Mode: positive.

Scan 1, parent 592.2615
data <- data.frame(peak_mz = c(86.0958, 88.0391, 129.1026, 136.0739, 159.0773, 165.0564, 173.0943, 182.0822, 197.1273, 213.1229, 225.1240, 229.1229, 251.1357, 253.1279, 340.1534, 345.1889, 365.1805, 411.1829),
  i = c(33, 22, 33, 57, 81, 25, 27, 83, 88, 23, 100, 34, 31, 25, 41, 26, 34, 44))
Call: Fragments with one fitting formula: 129.1026 C6H13N2O+, 88.0391 C3H6NO2+, 86.0958 C5H12N+. tR 2.7 min.

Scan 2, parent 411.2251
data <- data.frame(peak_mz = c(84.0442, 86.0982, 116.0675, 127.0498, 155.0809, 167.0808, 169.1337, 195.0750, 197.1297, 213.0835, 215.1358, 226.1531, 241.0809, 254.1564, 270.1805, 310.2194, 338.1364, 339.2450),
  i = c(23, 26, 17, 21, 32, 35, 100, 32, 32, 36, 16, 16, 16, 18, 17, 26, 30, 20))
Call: Tentative composition C19H31N4O6+. A better scan would help confirm this. (p = 0.77). tR 2.9 min.
Peak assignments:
84.0442: C4H6NO+
127.0498: C5H7N2O2+
155.0809: C7H11N2O2+
167.0808: C8H11N2O2+
169.1337: C9H17N2O+
213.0835: C4H13N4O6+
241.0809: C10H13N2O5+
270.1805: C13H24N3O3+
338.1364: C15H20N3O6+

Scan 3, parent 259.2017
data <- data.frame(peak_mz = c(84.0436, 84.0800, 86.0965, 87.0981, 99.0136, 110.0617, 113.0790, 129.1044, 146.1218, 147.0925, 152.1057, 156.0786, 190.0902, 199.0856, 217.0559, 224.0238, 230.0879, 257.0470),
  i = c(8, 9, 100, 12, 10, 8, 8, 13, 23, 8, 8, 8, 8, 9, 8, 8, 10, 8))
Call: Tentative composition C13H27N2O3+. Class: Carboxylic acids and derivatives. (p = 0.58). tR 2.8 min.
Peak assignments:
84.0436: C4H6NO+
84.0800: C5H10N+
86.0965: C5H12N+
Ranked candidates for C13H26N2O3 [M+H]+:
10% Leu-leu-ome, COC(=O)C(CC(C)C)NC(=O)C(N)CC(C)C
90% other

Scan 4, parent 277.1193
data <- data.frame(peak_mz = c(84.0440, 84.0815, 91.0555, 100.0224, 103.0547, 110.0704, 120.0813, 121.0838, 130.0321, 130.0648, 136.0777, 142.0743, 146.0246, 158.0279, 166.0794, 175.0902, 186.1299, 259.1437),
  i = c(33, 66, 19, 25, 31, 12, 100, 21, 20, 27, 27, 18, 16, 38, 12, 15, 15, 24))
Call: Tentative composition C14H17N2O4+. tR 2.2 min.

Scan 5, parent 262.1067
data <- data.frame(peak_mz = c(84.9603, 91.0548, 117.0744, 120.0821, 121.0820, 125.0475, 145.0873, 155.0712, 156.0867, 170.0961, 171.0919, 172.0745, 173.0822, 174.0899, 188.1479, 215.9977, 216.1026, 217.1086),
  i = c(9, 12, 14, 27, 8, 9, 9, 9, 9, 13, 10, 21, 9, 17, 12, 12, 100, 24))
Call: Tentative composition C14H16NO4+. tR 3.2 min.

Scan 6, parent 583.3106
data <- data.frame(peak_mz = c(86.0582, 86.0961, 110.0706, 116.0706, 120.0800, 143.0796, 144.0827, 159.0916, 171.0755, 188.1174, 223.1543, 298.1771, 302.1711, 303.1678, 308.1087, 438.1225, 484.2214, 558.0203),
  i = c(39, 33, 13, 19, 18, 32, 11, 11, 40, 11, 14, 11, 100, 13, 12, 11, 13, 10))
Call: Fragments with one fitting formula: 159.0916 C10H11N2+, 120.0800 C8H10N+, 116.0706 C5H10NO2+, 110.0706 C5H8N3+, 86.0961 C5H12N+. tR 2.8 min.

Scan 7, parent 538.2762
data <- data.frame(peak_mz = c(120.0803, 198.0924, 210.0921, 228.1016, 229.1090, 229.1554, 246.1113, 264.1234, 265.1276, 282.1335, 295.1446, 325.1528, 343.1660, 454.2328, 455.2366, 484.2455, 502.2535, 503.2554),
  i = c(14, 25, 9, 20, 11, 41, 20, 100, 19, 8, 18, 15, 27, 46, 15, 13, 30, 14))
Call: Tentative composition C26H40N3O9+. (p = 0.57). tR 2.6 min.
Peak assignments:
120.0803: C8H10N+
198.0924: C13H12NO+
210.0921: C14H12NO+
228.1016: C14H14NO2+
229.1090: C14H15NO2+•
229.1554: C11H21N2O3+
246.1113: C14H16NO3+
264.1234: C14H18NO4+
282.1335: C14H20NO5+
295.1446: C18H19N2O2+
325.1528: C16H23NO6+•
343.1660: C19H23N2O4+
454.2328: C25H32N3O5+
484.2455: C26H34N3O6+
502.2535: C26H36N3O7+
Ranked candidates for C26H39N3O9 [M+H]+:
6% CC(C)CC(NC(=O)C1CCCN1C(=O)C(Cc1ccccc1)NCC(=O)C(O)C(O)C(O)CO)C(=O)O (in silico)
6% CCC(C)C(NC(=O)C1CCCN1C(=O)C(Cc1ccccc1)NCC(=O)C(O)C(O)C(O)CO)C(=O)O (in silico)
88% other

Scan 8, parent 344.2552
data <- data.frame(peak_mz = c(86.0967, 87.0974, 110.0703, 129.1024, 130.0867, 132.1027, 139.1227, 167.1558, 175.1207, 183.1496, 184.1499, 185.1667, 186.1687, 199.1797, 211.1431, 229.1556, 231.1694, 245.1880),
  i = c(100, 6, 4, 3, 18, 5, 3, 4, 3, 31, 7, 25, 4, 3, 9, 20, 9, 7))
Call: [M+H]+ of C17H33N3O4; a weak lead is Leu-Val-Ile, CCC(C)C(NC(=O)C(NC(=O)C(N)CC(C)C)C(C)C)C(=O)O or something close to it. (p = 0.51). tR 2.6 min.
Peak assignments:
86.0967: C5H12N+
130.0867: C6H12NO2+
132.1027: C6H14NO2+
183.1496: C10H19N2O+
211.1431: C11H19N2O2+
229.1556: C11H21N2O3+
231.1694: C11H23N2O3+

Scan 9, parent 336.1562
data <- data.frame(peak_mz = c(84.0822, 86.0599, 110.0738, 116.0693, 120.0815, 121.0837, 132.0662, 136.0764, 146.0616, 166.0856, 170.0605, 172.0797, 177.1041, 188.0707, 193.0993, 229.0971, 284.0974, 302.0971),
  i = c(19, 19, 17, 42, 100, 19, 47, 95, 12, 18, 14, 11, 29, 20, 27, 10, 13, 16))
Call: C16H22N3O5+; most likely C16H21N3O5 as [M+H]+. No structure assigned. A better scan would help confirm this. (p = 0.79). tR 2.2 min.
Peak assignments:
86.0599: C4H8NO+
120.0815: C8H10N+
132.0662: C5H10NO3+
136.0764: C8H10NO+
166.0856: C9H12NO2+
170.0605: C11H8NO+
188.0707: C11H10NO2+
229.0971: C13H13N2O2+
Ranked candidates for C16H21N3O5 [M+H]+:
15% Gly-Tyr-Pro, NCC(=O)NC(Cc1ccc(O)cc1)C(=O)N1CCCC1C(=O)O
9% Tyr-Gly-Pro, NC(Cc1ccc(O)cc1)C(=O)NCC(=O)N1CCCC1C(=O)O
76% other

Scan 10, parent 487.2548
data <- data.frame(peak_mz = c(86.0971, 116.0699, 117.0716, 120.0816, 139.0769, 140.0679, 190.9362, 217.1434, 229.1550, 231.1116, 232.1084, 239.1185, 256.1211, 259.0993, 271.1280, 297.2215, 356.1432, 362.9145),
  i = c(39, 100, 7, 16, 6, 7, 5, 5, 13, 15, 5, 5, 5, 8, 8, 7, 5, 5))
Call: Tentative composition C25H35N4O6+. (p = 0.55). tR 3.2 min.
Peak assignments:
86.0971: C5H12N+
116.0699: C5H10NO2+
120.0816: C8H10N+
217.1434: C11H21O4+
229.1550: C11H21N2O3+
231.1116: C13H15N2O2+
232.1084: C12H14N3O2+
239.1185: C15H15N2O+
271.1280: C12H19N2O5+
297.2215: C21H29O+

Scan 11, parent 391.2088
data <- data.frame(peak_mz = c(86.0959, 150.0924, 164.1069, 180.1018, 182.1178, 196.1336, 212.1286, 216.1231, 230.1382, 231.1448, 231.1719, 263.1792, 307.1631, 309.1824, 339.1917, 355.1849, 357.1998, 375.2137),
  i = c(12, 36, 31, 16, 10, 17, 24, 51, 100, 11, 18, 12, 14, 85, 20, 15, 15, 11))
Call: C17H31N2O8+; most likely C17H30N2O8 as [M+H]+. No structure assigned. A better scan would help confirm this. (p = 0.73). tR 2.2 min.
Peak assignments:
86.0959: C5H12N+
164.1069: C10H14NO+
180.1018: C10H14NO2+
182.1178: C10H16NO2+
196.1336: C11H18NO2+
212.1286: C11H18NO3+
216.1231: C10H18NO4+
230.1382: C11H20NO4+
309.1824: C16H25N2O4+
355.1849: C17H27N2O6+
Ranked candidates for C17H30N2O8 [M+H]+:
13% CC(C)CC(NCC(=O)C(O)C(O)C(O)CO)C(=O)N1CCCC1C(=O)O (in silico)
87% other

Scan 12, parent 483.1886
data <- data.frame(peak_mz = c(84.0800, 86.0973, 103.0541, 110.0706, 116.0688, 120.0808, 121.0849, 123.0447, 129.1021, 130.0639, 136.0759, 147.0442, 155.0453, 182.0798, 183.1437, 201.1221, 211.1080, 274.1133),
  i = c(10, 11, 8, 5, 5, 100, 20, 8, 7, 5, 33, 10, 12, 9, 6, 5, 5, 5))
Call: Fragments with one fitting formula: 136.0759 C8H10NO+, 123.0447 C7H7O2+, 120.0808 C8H10N+, 103.0541 C8H7+, 86.0973 C5H12N+, 84.0800 C5H10N+. tR 2.7 min.

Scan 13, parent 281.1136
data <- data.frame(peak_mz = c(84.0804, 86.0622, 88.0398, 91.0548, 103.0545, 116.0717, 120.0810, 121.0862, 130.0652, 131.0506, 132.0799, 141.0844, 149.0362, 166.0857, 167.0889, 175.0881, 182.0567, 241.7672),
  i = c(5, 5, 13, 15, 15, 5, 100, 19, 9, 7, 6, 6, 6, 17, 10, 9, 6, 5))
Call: [M+H]+ of C13H16N2O5; a weak lead is Asp-Phe, NC(CC(=O)O)C(=O)NC(Cc1ccccc1)C(=O)O or something close to it. Class: Carboxylic acids and derivatives. (p = 0.56). tR 2.1 min.
Peak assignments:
84.0804: C5H10N+
88.0398: C3H6NO2+
91.0548: C7H7+
103.0545: C8H7+
120.0810: C8H10N+
130.0652: C9H8N+
132.0799: C9H10N+
166.0857: C9H12NO2+
Ranked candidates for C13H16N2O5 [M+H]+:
56% Asp-Phe, NC(CC(=O)O)C(=O)NC(Cc1ccccc1)C(=O)O
18% H-phe-asp-oh, NC(Cc1ccccc1)C(=O)NC(CC(=O)O)C(=O)O
26% other

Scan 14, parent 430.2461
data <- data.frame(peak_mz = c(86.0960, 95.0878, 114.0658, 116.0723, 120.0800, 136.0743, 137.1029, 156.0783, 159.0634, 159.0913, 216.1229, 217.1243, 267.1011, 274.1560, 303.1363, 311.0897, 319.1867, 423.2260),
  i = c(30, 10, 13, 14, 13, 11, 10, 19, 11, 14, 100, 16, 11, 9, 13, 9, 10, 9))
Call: Tentative composition C21H36NO8+. A better scan would help confirm this. (p = 0.77). tR 2.8 min.
Peak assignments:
86.0960: C5H12N+
120.0800: C8H10N+
216.1229: C10H18NO4+

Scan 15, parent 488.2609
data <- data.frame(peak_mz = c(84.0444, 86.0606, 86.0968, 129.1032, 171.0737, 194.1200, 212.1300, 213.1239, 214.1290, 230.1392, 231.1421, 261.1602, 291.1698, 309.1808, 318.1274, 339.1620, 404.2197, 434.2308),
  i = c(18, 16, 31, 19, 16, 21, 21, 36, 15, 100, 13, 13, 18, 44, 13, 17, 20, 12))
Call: C22H38N3O9+; most likely C22H37N3O9 as [M+H]+. No structure assigned. A better scan would help confirm this. (p = 0.79). tR 2.2 min.
Peak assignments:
84.0444: C4H6NO+
86.0606: C4H8NO+
86.0968: C5H12N+
129.1032: C6H13N2O+
212.1300: C14H16N2+•
213.1239: C10H17N2O3+
230.1392: C11H20NO4+
261.1602: C15H21N2O2+
291.1698: C16H23N2O3+
309.1808: C16H25N2O4+
404.2197: C21H30N3O5+
434.2308: C22H32N3O6+
Ranked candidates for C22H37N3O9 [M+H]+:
7% CC(C)CC(NCC(=O)C(O)C(O)C(O)CO)C(=O)N1CCCC1C(=O)N1CCCC1C(=O)O (in silico)
4% CCC(C)C(NCC(=O)C(O)C(O)C(O)CO)C(=O)N1CCCC1C(=O)N1CCCC1C(=O)O (in silico)
89% other

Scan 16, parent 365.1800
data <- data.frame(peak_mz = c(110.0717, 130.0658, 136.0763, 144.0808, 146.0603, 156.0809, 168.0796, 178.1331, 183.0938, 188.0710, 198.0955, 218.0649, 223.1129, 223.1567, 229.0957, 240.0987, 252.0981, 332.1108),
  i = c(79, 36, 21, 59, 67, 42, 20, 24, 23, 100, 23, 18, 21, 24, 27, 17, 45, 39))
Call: Fragments with one fitting formula: 156.0809 C11H10N+, 144.0808 C10H10N+, 136.0763 C8H10NO+, 130.0658 C9H8N+. tR 2.1 min.

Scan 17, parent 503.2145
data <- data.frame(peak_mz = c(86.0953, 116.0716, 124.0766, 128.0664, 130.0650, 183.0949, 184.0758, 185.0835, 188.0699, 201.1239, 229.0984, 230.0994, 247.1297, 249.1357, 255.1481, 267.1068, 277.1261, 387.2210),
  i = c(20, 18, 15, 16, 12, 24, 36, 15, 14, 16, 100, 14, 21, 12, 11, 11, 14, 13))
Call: Fragments with one fitting formula: 130.0650 C9H8N+, 124.0766 C7H10NO+. tR 2.9 min.

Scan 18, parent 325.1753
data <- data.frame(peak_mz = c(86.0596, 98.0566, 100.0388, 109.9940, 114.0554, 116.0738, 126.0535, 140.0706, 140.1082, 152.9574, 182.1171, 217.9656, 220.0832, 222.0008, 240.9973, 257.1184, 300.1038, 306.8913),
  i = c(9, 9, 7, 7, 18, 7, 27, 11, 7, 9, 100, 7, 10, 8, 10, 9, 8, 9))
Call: Tentative composition C16H25N2O5+. A better scan would help confirm this. (p = 0.77). tR 3.2 min.
Peak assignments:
86.0596: C4H8NO+
100.0388: C4H6NO2+
114.0554: C5H8NO2+
140.0706: C7H10NO2+
182.1171: C10H16NO2+
Ranked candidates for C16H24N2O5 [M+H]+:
10% O=C1CC(C(=O)O)CN(C2CCC3CNC(C(=O)O)CC3C2)C1
90% other

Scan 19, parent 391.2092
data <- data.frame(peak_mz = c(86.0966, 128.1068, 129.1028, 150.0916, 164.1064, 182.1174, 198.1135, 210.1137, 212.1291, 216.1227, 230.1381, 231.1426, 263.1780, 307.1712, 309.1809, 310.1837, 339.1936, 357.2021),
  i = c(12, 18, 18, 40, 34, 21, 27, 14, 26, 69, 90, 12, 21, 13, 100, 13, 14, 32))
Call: Tentative composition C17H31N2O8+. A better scan would help confirm this. (p = 0.73). tR 2.1 min.
Peak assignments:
86.0966: C5H12N+
128.1068: C7H14NO+
129.1028: C6H13N2O+
150.0916: C9H12NO+
164.1064: C10H14NO+
182.1174: C10H16NO2+
198.1135: C10H16NO3+
212.1291: C11H18NO3+
216.1227: C10H18NO4+
230.1381: C11H20NO4+
309.1809: C16H25N2O4+

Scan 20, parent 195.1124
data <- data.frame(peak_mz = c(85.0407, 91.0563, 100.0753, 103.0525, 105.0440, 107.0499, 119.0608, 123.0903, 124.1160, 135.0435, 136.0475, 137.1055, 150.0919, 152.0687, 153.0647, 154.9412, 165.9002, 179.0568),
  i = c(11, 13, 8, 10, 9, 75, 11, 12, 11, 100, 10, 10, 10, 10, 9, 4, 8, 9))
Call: The ion is C10H15N2O2+. A better scan would help confirm this. (p = 0.97). tR 3.6 min.
Peak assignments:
100.0753: C5H10NO+
105.0440: C6H5N2+
107.0499: C7H7O+
119.0608: C7H7N2+
135.0435: C8H7O2+
150.0919: C9H12NO+
Ranked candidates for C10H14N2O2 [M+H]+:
9% 4-[(2-aminoethylamino)methyl]benzoic acid, NCCNCc1ccc(C(=O)O)cc1
4% 2-aminoethyl 4-(aminomethyl)benzoate, NCCOC(=O)c1ccc(CN)cc1
87% other

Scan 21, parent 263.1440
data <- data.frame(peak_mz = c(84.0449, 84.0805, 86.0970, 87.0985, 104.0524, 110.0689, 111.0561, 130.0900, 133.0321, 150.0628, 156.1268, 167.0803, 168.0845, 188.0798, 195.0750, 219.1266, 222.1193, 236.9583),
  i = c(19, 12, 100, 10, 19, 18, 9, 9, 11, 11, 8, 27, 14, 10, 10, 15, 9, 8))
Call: [M+H]+ of C11H22N2O3S; a weak lead is Leu-met, CSCCC(NC(=O)C(N)CC(C)C)C(=O)O or something close to it. Class: Carboxylic acids and derivatives. A better scan would help confirm this. (p = 0.53). tR 2.2 min.
Peak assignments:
84.0449: C4H6NO+
84.0805: C5H10N+
86.0970: C5H12N+
104.0524: C4H10NS+
111.0561: C5H7N2O+
133.0321: C5H9O2S+
168.0845: C9H14NS+

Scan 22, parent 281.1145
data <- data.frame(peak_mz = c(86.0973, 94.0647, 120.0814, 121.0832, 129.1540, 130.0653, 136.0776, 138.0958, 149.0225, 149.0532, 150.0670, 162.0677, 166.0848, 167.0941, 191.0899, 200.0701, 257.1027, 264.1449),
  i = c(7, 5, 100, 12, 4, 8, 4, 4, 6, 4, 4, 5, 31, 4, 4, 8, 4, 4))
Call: C13H17N2O5+; most likely C13H16N2O5 as [M+H]+. No structure assigned. Class: Carboxylic acids and derivatives. (p = 0.84). tR 2.1 min.
Peak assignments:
86.0973: C5H12N+
94.0647: C6H8N+
120.0814: C8H10N+
130.0653: C9H8N+
149.0225: C8H5O3+
200.0701: C12H10NO2+
Ranked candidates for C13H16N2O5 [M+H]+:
30% Asp-Phe, NC(CC(=O)O)C(=O)NC(Cc1ccccc1)C(=O)O
8% H-phe-asp-oh, NC(Cc1ccccc1)C(=O)NC(CC(=O)O)C(=O)O
5% beta-aspartyl-phenylalanine, NC(CC(=O)NC(Cc1ccccc1)C(=O)O)C(=O)O
57% other

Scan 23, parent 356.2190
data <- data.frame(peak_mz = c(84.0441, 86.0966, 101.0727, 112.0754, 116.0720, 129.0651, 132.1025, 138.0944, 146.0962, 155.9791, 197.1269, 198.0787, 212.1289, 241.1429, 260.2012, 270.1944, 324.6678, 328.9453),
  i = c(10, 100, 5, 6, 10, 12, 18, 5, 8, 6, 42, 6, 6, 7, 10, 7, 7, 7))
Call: Tentative composition C17H30N3O5+. (p = 0.55). tR 2.9 min.
Peak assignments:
84.0441: C4H6NO+
86.0966: C5H12N+
112.0754: C6H10NO+
129.0651: C5H9N2O2+
132.1025: C6H14NO2+
146.0962: C10H12N+
212.1289: C11H18NO3+
241.1429: C13H21O4+

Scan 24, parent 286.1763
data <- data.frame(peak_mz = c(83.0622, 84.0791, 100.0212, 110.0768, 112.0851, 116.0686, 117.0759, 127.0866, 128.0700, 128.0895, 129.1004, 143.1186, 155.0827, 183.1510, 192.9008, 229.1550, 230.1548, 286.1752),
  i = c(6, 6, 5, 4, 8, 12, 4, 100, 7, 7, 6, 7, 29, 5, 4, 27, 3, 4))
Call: C13H24N3O4+; most likely C13H23N3O4 as [M+H]+. No structure assigned. A better scan would help confirm this. (p = 0.84). tR 2.1 min.
Peak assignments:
127.0866: C6H11N2O+
128.0700: C6H10NO2+
143.1186: C7H15N2O+
229.1550: C11H21N2O3+
286.1752: precursor
Ranked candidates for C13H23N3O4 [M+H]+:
11% Gly-Pro-Ile, CCC(C)C(NC(=O)C1CCCN1C(=O)CN)C(=O)O
7% Gly-Pro-Leu, CC(C)CC(NC(=O)C1CCCN1C(=O)CN)C(=O)O
82% other

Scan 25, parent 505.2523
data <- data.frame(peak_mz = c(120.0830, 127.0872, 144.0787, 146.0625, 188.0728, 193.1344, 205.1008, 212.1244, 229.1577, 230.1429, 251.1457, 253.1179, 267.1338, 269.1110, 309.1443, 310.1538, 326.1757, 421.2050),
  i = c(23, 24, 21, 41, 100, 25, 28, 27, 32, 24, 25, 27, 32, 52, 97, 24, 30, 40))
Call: Tentative composition C21H37N4O10+. A better scan would help confirm this. (p = 0.52). tR 2.1 min.
Peak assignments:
127.0872: C6H11N2O+
193.1344: C11H17N2O+
205.1008: C16H13+
212.1244: C6H18N3O5+
229.1577: C16H21O+
253.1179: C12H17N2O4+
267.1338: C13H19N2O4+
309.1443: C15H21N2O5+
310.1538: C18H20N3O2+
326.1757: C20H24NO3+

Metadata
Sample origin: Bacteroides dorei
Mass spectrometer: maXis
Study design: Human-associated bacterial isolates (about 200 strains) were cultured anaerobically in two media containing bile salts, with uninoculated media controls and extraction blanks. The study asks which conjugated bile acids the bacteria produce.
Strain: Bacteroides dorei CL03T12C01
Material: bacterial culture
Time: 72 h anaerobic incubation
Method: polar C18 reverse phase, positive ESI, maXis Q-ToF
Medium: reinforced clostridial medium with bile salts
Extract: methanol
Study: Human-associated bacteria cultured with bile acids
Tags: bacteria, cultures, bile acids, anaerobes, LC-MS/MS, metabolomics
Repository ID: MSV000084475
